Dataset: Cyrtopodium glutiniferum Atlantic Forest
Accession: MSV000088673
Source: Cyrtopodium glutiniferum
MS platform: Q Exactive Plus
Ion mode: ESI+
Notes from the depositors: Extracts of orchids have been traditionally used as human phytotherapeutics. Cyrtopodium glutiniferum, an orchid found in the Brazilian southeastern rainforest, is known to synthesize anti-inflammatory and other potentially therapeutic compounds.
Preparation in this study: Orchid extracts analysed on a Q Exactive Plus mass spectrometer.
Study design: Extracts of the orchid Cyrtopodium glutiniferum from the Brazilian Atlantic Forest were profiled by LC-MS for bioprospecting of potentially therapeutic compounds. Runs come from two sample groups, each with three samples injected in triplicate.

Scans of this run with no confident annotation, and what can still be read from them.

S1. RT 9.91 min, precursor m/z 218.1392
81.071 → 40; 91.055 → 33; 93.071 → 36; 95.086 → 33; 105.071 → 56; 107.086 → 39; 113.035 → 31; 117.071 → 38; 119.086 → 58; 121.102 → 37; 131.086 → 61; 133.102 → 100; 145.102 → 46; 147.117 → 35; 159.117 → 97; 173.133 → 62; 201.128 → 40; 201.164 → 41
Composition C10H20NO4+; not identified further. This ion alone may not settle the call.

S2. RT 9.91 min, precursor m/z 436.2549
85.029 → 17 (C4H5O2+); 93.071 → 61 (C7H9+); 95.086 → 63 (C7H11+); 97.029 → 15 (C5H5O2+); 105.019 → 14 (C3H5O4+); 107.050 → 25 (C7H7O+); 107.086 → 53 (C8H11+); 127.039 → 15 (C6H7O3+); 135.117 → 100 (C10H15+); 136.121 → 11; 137.060 → 10 (C8H9O2+); 149.024 → 26 (C8H5O3+); 153.128 → 24 (C10H17O+); 239.165 → 22 (C14H23O3+); 257.176 → 12 (C14H25O4+); 314.151 → 11; 324.190 → 32; 331.177 → 41 (C16H27O7+)
Likely formula C20H34O9 ([M+NH4]+, ion C20H38NO9+). (p = 0.81)

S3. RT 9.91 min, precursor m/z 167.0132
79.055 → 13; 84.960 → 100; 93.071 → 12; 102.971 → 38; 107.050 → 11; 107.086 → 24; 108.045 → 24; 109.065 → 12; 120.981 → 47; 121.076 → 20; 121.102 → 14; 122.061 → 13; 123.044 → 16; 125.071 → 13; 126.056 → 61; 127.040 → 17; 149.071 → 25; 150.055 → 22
Unknown.

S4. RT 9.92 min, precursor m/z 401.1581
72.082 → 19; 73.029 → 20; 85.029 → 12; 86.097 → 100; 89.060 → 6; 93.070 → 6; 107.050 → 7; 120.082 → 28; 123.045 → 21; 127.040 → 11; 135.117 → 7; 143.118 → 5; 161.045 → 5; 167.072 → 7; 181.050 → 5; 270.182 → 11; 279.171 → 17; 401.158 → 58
Ranked ion formulas (unconfirmed): C18H21N6O5+ (91% of fragment height). By mass alone: 143.118 C7H15N2O+, 135.117 C10H15+, 127.040 C6H7O3+, 123.045 C7H7O2+, 120.082 C8H10N+, 107.050 C7H7O+, 93.070 C7H9+, 89.060 C4H9O2+, 86.097 C5H12N+, 85.029 C4H5O2+, 73.029 C3H5O2+, 72.082 C4H10N+. Often a marker: 120.082 (phenylalanine immonium), 86.097 (leucine or isoleucine immonium); isomers are possible.

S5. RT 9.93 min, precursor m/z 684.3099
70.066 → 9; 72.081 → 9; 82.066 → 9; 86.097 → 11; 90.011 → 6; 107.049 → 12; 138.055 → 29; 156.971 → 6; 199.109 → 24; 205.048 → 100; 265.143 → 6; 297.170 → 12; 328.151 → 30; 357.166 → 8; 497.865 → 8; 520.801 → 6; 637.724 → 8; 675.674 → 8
By mass alone: 138.055 C7H8NO2+, 107.049 C7H7O+, 86.097 C5H12N+, 82.066 C5H8N+, 72.081 C4H10N+, 70.066 C4H8N+.

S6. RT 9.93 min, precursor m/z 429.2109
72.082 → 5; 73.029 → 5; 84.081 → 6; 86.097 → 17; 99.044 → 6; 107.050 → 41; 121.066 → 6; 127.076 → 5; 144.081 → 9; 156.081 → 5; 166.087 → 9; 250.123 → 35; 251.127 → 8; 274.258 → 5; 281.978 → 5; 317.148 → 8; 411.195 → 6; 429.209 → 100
By mass alone: 166.087 C9H12NO2+, 144.081 C10H10N+, 127.076 C7H11O2+, 107.050 C7H7O+, 99.044 C5H7O2+, 86.097 C5H12N+, 84.081 C5H10N+. Often a marker: 86.097 (leucine or isoleucine immonium); isomers are possible.

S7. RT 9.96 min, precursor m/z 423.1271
69.034 → 1; 70.066 → 1; 85.029 → 2; 86.097 → 1; 107.050 → 1; 137.060 → 1; 167.071 → 1; 197.091 → 1; 203.052 → 1; 246.053 → 1; 261.074 → 40 (C12H14NaO5+); 262.078 → 6; 310.174 → 3; 423.127 → 100 (C18H24NaO10+ precursor)
Likely formula C18H24O10 ([M+Na]+, ion C18H24NaO10+). (p = 0.88)

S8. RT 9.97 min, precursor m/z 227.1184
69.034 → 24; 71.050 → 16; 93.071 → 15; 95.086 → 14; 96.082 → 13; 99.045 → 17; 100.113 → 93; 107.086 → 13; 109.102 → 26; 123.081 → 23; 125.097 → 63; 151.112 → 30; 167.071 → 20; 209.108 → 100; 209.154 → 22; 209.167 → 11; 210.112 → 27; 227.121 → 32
Composition C14H15N2O+; not identified further.

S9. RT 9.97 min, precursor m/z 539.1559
85.029 → 8 (C4H5O2+); 93.071 → 4 (C7H9+); 95.086 → 9 (C7H11+); 101.060 → 4 (C5H9O2+); 129.055 → 4 (C6H9O3+); 137.060 → 16 (C8H9O2+); 175.076 → 12 (C11H11O2+); 175.149 → 4 (C13H19+); 239.165 → 30; 257.176 → 12; 275.187 → 6; 334.082 → 8; 345.076 → 4; 362.079 → 45 (C21H14O6+•); 363.084 → 13; 377.103 → 75 (C22H17O6+); 378.107 → 20; 539.155 → 100 (C28H27O11+ precursor)
Ion formula probably C28H27O11+. (p = 0.59)

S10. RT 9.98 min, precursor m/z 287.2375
81.071 → 21 (C6H9+); 93.071 → 17 (C7H9+); 95.086 → 34 (C7H11+); 107.086 → 31 (C8H11+); 109.102 → 22 (C8H13+); 111.045 → 26; 119.086 → 21 (C9H11+); 121.102 → 25 (C9H13+); 133.102 → 21 (C10H13+); 135.117 → 20 (C10H15+); 147.117 → 16 (C11H15+); 163.112 → 21 (C11H15O+); 181.123 → 25; 227.129 → 26; 252.161 → 18; 269.228 → 27 (C20H29+ loss of H2O); 270.171 → 69; 287.238 → 100 (C20H31O+ precursor)
Composition C20H31O+; not identified further. (p = 0.93)

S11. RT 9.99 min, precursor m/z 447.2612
70.066 → 100 (C4H8N+); 86.097 → 21 (C5H12N+); 107.050 → 24 (C7H7O+); 120.081 → 27 (C8H10N+); 137.060 → 7 (C8H9O2+); 141.103 → 9 (C7H13N2O+); 169.098 → 6 (C8H13N2O2+); 175.087 → 7 (C10H11N2O+); 183.150 → 8 (C10H19N2O+); 211.145 → 9 (C11H19N2O2+); 217.134 → 14 (C13H17N2O+); 235.109 → 5 (C12H15N2O3+); 237.124 → 11 (C12H17N2O3+); 245.129 → 5; 334.177 → 13 (C17H24N3O4+); 341.151 → 9; 372.124 → 5; 447.261 → 55 (C23H35N4O5+ precursor)
Likely formula C23H34N4O5 ([M+H]+, ion C23H35N4O5+). Class: Polypeptides. (p = 0.80)

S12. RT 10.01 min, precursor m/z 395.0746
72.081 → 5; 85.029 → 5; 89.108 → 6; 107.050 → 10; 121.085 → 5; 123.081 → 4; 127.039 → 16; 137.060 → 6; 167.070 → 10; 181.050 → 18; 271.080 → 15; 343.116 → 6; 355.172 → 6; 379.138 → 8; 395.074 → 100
Ion formula probably C16H20KO9+. This ion alone may not settle the call.

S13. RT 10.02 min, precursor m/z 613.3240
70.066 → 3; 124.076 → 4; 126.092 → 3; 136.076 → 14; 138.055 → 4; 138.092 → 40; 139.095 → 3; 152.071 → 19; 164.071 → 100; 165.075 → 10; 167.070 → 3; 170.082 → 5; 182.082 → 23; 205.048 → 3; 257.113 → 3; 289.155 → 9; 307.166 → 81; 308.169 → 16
Possibly a dimer of the ion at 307.166. By mass alone: 170.082 C8H12NO3+, 152.071 C8H10NO2+, 138.092 C8H12NO+, 136.076 C8H10NO+.

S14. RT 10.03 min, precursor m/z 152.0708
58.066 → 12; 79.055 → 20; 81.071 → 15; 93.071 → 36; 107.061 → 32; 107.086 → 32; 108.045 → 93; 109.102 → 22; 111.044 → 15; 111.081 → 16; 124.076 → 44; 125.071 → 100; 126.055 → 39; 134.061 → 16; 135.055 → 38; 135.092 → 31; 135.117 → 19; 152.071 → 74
Composition C8H10NO2+; not identified further.

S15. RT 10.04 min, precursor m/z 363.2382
107.050 → 8 (C7H7O+); 121.065 → 6 (C8H9O+); 131.049 → 7 (C9H7O+); 133.065 → 15 (C9H9O+); 135.081 → 6 (C9H11O+); 137.060 → 100 (C8H9O2+); 138.064 → 12; 149.060 → 11 (C9H9O2+); 151.039 → 37 (C8H7O3+); 151.076 → 6 (C9H11O2+); 152.043 → 6; 163.076 → 27 (C10H11O2+); 164.079 → 5; 167.071 → 7 (C9H11O3+); 178.062 → 11; 195.066 → 5 (C10H11O4+); 196.073 → 6; 327.159 → 7
Likely formula C18H34O7 ([M+H]+, ion C18H35O7+). This scan alone may not settle the call. (p = 0.85)

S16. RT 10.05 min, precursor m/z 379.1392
81.034 → 4; 95.050 → 14 (C6H7O+); 97.065 → 13 (C6H9O+); 123.045 → 15 (C7H7O2+); 125.060 → 8 (C7H9O2+); 127.076 → 100 (C7H11O2+); 128.079 → 9; 140.047 → 5; 151.039 → 45 (C8H7O3+); 152.043 → 5; 155.071 → 33 (C8H11O3+); 167.071 → 5 (C9H11O3+); 178.063 → 9; 179.070 → 4 (C10H11O3+); 183.066 → 92 (C9H11O4+); 184.069 → 13; 195.066 → 7 (C10H11O4+); 379.138 → 6 (C19H23O8+ precursor)
Likely formula C19H22O8 ([M+H]+, ion C19H23O8+). (p = 0.77).
Ranked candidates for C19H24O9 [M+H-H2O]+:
- 10% COc1cc(C(O)C(CO)Oc2c(OC)cc(CO)cc2OC)cc(O)c1O (in silico)
- 90% something else

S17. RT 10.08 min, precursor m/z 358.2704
86.097 → 100 (C5H12N+); 91.055 → 4 (C7H7+); 105.070 → 9 (C8H9+); 107.049 → 8 (C7H7O+); 121.065 → 8 (C8H9O+); 130.041 → 3; 131.050 → 8 (C9H7O+); 137.060 → 16 (C8H9O2+); 161.060 → 10 (C10H9O2+); 162.068 → 12 (C8H8N3O+); 177.055 → 7 (C10H9O3+); 197.045 → 6; 199.181 → 24 (C11H23N2O+); 227.176 → 28 (C12H23N2O2+); 228.179 → 3; 297.077 → 9; 327.087 → 35; 341.139 → 7
Likely formula C18H35N3O4 ([M+H]+, ion C18H36N3O4+). This scan alone may not settle the call. (p = 0.86).
Ranked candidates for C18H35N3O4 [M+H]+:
- 12% Leu-leu-leu, CC(C)CC(N)C(=O)NC(CC(C)C)C(=O)NC(CC(C)C)C(=O)O
- 3% Ile-Ile-Ile, CCC(C)C(N)C(=O)NC(C(=O)NC(C(=O)O)C(C)CC)C(C)CC
- 85% something else

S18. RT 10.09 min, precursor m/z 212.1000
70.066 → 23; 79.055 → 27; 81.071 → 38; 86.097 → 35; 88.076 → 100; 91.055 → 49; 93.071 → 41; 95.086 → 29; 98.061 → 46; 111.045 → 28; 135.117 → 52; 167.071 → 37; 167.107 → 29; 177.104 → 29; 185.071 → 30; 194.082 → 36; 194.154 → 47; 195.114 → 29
By mass alone: 135.117 C10H15+, 98.061 C5H8NO+, 88.076 C4H10NO+, 86.097 C5H12N+, 70.066 C4H8N+. Often a marker: 86.097 (leucine or isoleucine immonium), 70.066 (proline immonium); isomers are possible.

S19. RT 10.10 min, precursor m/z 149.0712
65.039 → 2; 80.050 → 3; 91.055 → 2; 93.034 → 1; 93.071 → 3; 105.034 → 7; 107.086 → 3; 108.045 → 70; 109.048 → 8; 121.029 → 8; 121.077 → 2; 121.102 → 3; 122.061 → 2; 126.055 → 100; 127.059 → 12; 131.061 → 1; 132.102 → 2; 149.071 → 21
Ion formula probably C8H9N2O+.

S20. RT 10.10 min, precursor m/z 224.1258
58.066 → 4 (C3H8N+); 79.055 → 6 (C6H7+); 80.050 → 4; 81.034 → 3; 82.066 → 8 (C5H8N+); 91.055 → 4 (C7H7+); 93.071 → 17 (C7H9+); 94.066 → 6 (C6H8N+); 105.071 → 4 (C8H9+); 121.065 → 7 (C8H9O+); 136.113 → 89 (C9H14N+ loss of C3H4O3); 137.060 → 5 (C8H9O2+ loss of C4H9NO); 165.055 → 18 (C9H9O3+ loss of C3H9N); 179.119 → 8; 182.118 → 100 (C10H16NO2+ loss of C2H2O); 207.102 → 4; 208.097 → 6 (C11H14NO3+ loss of CH4); 224.128 → 34 (C12H18NO3+ precursor)
Ion formula probably C12H18NO3+. (p = 0.85)

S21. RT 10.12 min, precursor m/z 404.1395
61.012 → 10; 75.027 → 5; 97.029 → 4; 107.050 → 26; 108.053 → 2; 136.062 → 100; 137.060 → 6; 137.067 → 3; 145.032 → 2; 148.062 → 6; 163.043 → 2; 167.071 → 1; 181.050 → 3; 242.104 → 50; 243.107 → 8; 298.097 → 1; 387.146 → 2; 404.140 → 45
Ranked ion formulas (unconfirmed): C18H22N5O4S+ (74% of fragment height). If right, neutral C18H21N5O4S, [M+H]+. Assuming C18H22N5O4S+: fragments: 242.104 C12H12N5O+, 137.060 C8H9O2+, 107.050 C7H7O+, 97.029 C5H5O2+, 75.027 C3H7S+, 61.012 C2H5S+.

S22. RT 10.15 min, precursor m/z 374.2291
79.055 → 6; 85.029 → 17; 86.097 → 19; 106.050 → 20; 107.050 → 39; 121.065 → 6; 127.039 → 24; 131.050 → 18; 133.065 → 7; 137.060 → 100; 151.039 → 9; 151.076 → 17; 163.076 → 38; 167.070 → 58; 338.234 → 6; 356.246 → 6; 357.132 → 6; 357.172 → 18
By mass alone: 131.050 C9H7O+, 127.039 C6H7O3+, 121.065 C8H9O+, 107.050 C7H7O+, 106.050 C3H8NO3+, 86.097 C5H12N+, 85.029 C4H5O2+, 79.055 C6H7+. Often a marker: 86.097 (leucine or isoleucine immonium); isomers are possible.

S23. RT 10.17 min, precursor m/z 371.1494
105.071 → 6 (C8H9+); 107.050 → 14 (C7H7O+); 121.066 → 6 (C8H9O+); 133.065 → 6 (C9H9O+); 161.060 → 11 (C10H9O2+); 167.071 → 100 (C9H11O3+); 168.074 → 13; 175.076 → 23 (C11H11O2+); 187.076 → 24 (C12H11O2+); 199.076 → 9 (C13H11O2+); 249.091 → 6; 281.118 → 8; 309.112 → 8; 321.112 → 7; 341.139 → 24 (C20H21O5+ loss of CH2O); 342.143 → 8; 353.140 → 10 (C21H21O5+ loss of H2O); 371.147 → 12 (C21H23O6+ precursor)
Ion formula probably C21H23O6+. (p = 0.88).
Ranked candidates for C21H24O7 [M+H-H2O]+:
- 20% Simulanol, COc1cc(C2Oc3c(OC)cc(C=CCO)cc3C2CO)cc(OC)c1O
- 80% something else

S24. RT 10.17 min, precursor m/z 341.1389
107.050 → 17 (C7H7O+); 129.070 → 32 (C10H9+); 137.060 → 12 (C8H9O2+); 159.081 → 18 (C11H11O+); 161.060 → 22 (C10H9O2+); 167.071 → 48 (C9H11O3+); 187.076 → 58 (C12H11O2+); 206.073 → 10 (C15H10O+•); 221.096 → 20; 234.068 → 14 (C16H10O2+•); 249.091 → 29 (C17H13O2+ loss of C3H8O3); 266.094 → 11; 277.087 → 13 (C18H13O3+ loss of C2H8O2); 281.118 → 47 (C18H17O3+ loss of C2H4O2); 282.121 → 12; 309.113 → 60; 310.117 → 18; 341.139 → 100 (C20H21O5+ precursor)
Composition C20H21O5+; not identified further. (p = 1.00)

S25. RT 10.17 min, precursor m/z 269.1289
67.055 → 6 (C5H7+); 79.055 → 5 (C6H7+); 81.071 → 7 (C6H9+); 85.029 → 6 (C4H5O2+); 93.071 → 6 (C7H9+); 95.086 → 7 (C7H11+); 107.050 → 14 (C7H7O+); 107.086 → 6 (C8H11+); 126.056 → 10 (C6H8NO2+); 130.066 → 31 (C9H8N+); 134.061 → 11 (C8H8NO+); 234.092 → 6 (C16H12NO+ loss of H2O + NH3); 235.098 → 14; 251.119 → 100 (C16H15N2O+ loss of H2O); 251.164 → 7; 252.122 → 30; 253.104 → 6; 269.133 → 24 (C16H17N2O2+ precursor)
Likely formula C16H16N2O2 ([M+H]+, ion C16H17N2O2+). (p = 0.77)
